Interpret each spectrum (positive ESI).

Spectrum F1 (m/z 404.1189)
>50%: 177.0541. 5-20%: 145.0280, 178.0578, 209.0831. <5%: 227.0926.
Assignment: [M+NH4]+ of C16H18O11, probably O-Feruloylgalactaric acid, COc1cc(C=CC(=O)OC(C(=O)O)C(O)C(O)C(O)C(=O)O)ccc1O. RT 1.6 min.
Fragment ions: 145.0280 C9H5O2+; 177.0541 C10H9O3+ feruloyl acylium; 227.0926 C11H15O5+
Candidates for C16H18O11 [M+NH4]+, with the chance of each: O-Feruloylgalactaric acid, COc1cc(C=CC(=O)OC(C(=O)O)C(O)C(O)C(O)C(=O)O)ccc1O (0.80); other (0.20)

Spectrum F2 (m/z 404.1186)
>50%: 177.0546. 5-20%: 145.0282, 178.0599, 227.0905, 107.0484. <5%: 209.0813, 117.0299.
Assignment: [M+NH4]+ of C16H18O11, probably O-Feruloylgalactaric acid, COc1cc(C=CC(=O)OC(C(=O)O)C(O)C(O)C(O)C(=O)O)ccc1O. RT 1.6 min.
Fragment ions: 107.0484 C7H7O+; 145.0282 C9H5O2+; 177.0546 C10H9O3+ feruloyl acylium; 209.0813 C11H13O4+; 227.0905 C11H15O5+
Candidates for C16H18O11 [M+NH4]+, with the chance of each: O-Feruloylgalactaric acid, COc1cc(C=CC(=O)OC(C(=O)O)C(O)C(O)C(O)C(=O)O)ccc1O (0.78); other (0.22)

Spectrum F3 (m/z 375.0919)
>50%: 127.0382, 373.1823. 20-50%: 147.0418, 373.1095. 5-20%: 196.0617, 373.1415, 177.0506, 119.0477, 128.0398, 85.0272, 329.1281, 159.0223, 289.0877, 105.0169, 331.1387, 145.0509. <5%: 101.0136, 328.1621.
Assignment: Tentative composition C15H19O11+. This scan alone may not settle the call. Some main peaks are unassigned, so the spectrum may be mixed. RT 1.6 min.

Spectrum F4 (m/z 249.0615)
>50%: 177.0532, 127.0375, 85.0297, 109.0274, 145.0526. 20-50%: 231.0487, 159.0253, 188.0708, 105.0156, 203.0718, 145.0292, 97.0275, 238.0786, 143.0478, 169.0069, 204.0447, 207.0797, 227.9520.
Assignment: Tentative composition C9H13O8+. This scan alone may not settle the call. RT 1.6 min.

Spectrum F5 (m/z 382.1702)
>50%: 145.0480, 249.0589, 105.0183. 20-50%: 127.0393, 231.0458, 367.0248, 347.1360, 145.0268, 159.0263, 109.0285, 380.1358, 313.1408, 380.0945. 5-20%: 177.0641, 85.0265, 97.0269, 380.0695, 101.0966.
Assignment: Tentative composition C15H28NO10+. RT 1.6 min.
Fragment ions: 97.0269 C5H5O2+; 101.0966 C6H13O+; 105.0183 C3H5O4+; 109.0285 C6H5O2+; 127.0393 C6H7O3+; 145.0268 C9H5O2+; 145.0480 C6H9O4+; 249.0589 C9H13O8+; 347.1360 C15H23O9+

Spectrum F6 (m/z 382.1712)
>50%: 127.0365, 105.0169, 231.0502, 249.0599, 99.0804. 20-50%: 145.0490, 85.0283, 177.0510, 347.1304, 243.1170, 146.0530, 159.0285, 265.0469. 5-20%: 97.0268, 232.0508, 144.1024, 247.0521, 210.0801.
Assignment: Small ions: 105.0169 C3H5O4+, 85.0283 C4H5O2+. RT 1.6 min.

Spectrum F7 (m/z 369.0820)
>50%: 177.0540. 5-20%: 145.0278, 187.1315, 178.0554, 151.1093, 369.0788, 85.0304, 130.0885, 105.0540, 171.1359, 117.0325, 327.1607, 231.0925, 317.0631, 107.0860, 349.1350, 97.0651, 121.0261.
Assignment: Tentative composition C16H17O10+. RT 1.7 min.
Fragment ions: 97.0651 C6H9O+; 105.0540 C4H9O3+; 107.0860 C8H11+; 117.0325 C8H5O+; 145.0278 C9H5O2+; 177.0540 C10H9O3+; 369.0788 C16H17O10+ (precursor)

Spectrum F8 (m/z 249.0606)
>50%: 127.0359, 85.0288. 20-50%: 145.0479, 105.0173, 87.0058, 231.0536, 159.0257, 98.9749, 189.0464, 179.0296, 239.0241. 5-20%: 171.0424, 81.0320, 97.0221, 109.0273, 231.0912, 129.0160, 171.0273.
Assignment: Small ions: 105.0173 C3H5O4+, 85.0288 C4H5O2+. RT 1.7 min.

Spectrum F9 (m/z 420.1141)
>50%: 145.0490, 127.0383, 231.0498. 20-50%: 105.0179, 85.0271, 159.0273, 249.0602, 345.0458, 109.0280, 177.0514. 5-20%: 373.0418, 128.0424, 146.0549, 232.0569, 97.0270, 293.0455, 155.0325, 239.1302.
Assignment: C16H22NO12+; most likely C16H18O12 as [M+NH4]+. No structure assigned. RT 1.7 min.
Fragment ions: 85.0271 C4H5O2+; 97.0270 C5H5O2+; 105.0179 C3H5O4+; 109.0280 C6H5O2+; 127.0383 C6H7O3+; 145.0490 C6H9O4+; 155.0325 C7H7O4+; 159.0273 C6H7O5+; 231.0498 C9H11O7+; 249.0602 C9H13O8+; 345.0458 C13H13O11+
Candidates for C16H18O12 [M+NH4]+, with the chance of each: O=C(O)CC(=O)OCC1OC(Oc2ccc(C(=O)O)cc2O)C(O)C(O)C1O (in silico) (0.06); O=C(O)CC(=O)OCC1OC(Oc2ccc(O)cc2C(=O)O)C(O)C(O)C1O (in silico) (0.05); other (0.89)

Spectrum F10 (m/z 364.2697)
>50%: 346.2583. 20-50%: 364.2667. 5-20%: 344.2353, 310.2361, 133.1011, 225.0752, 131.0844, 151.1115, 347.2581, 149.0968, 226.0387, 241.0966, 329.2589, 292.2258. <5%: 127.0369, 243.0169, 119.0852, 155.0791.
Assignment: C18H38NO6+; most likely C18H37NO6 as [M+H]+. No structure assigned. This scan alone may not settle the call. RT 1.7 min.
Fragment ions: 119.0852 C9H11+; 131.0844 C10H11+; 133.1011 C10H13+; 149.0968 C10H13O+; 151.1115 C10H15O+; 292.2258 C18H30NO2+; 310.2361 C18H32NO3+; 346.2583 C18H36NO5+; 364.2667 C18H38NO6+ (precursor)
Candidates for C18H37NO6 [M+H]+, with the chance of each: OCCCC(O)CCCCCCCCC(O)C1NC(CO)C(O)C1O (0.10); OCCCC(O)C(O)CCCCCCCCC1NC(CO)C(O)C1O (0.04); OCCCCC(O)CCCCCCCC(O)C1NC(CO)C(O)C1O (in silico) (0.04); other (0.82)

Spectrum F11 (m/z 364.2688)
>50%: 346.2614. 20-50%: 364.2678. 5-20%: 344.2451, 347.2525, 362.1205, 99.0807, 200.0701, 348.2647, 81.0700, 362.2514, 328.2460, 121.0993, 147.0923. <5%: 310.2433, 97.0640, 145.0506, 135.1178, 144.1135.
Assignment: C18H38NO6+; most likely C18H37NO6 as [M+H]+. No structure assigned. This scan alone may not settle the call. RT 1.7 min.
Fragment ions: 81.0700 C6H9+; 97.0640 C6H9O+; 99.0807 C6H11O+; 135.1178 C10H15+; 145.0506 C6H9O4+; 328.2460 C18H34NO4+; 346.2614 C18H36NO5+; 364.2678 C18H38NO6+ (precursor)

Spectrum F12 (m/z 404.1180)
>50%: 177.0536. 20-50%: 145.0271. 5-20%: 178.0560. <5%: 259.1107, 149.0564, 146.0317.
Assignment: [M+NH4]+ of C16H18O11, probably O-Feruloylgalactaric acid, COc1cc(C=CC(=O)OC(C(=O)O)C(O)C(O)C(O)C(=O)O)ccc1O. Likely class: Organooxygen compounds. RT 1.8 min.
Fragment ions: 145.0271 C9H5O2+; 177.0536 C10H9O3+ feruloyl acylium
Candidates for C16H18O11 [M+NH4]+, with the chance of each: O-Feruloylgalactaric acid, COc1cc(C=CC(=O)OC(C(=O)O)C(O)C(O)C(O)C(=O)O)ccc1O (0.82); other (0.18)

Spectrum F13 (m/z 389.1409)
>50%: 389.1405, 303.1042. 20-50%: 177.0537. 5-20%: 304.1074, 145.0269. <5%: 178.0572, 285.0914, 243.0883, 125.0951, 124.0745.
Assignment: C15H26NaO10+; most likely C15H26O10 as [M+Na]+. No structure assigned. RT 1.8 min.
Fragment ions: 177.0537 C10H9O3+; 303.1042 C11H20NaO8+; 389.1405 C15H26NaO10+ (precursor)

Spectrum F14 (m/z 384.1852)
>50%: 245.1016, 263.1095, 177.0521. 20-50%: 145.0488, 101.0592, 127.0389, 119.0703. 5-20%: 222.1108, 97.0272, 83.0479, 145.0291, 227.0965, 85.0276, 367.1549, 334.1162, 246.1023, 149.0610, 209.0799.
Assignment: C15H30NO10+; most likely C15H26O10 as [M+NH4]+. No structure assigned. Some main peaks are unassigned, so the spectrum may be mixed. RT 1.8 min.

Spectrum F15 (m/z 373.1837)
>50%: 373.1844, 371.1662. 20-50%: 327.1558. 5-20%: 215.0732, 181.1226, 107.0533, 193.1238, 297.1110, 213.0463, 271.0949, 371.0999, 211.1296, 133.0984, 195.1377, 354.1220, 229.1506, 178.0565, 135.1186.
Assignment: Tentative composition C16H30NaO8+. Another ion of the same compound would help confirm this. RT 1.9 min.

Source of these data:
Organism: Citrus sinensis
Instrument: maXis 4G
Preparation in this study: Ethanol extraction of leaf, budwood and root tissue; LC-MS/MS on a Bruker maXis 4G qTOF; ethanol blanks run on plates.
Extract: ethanol
Disease rating: 3.5
Material: Leaf
Genotype: rootstock Swingle
Strain: Valencia scion
Setting: orchard grove
Study: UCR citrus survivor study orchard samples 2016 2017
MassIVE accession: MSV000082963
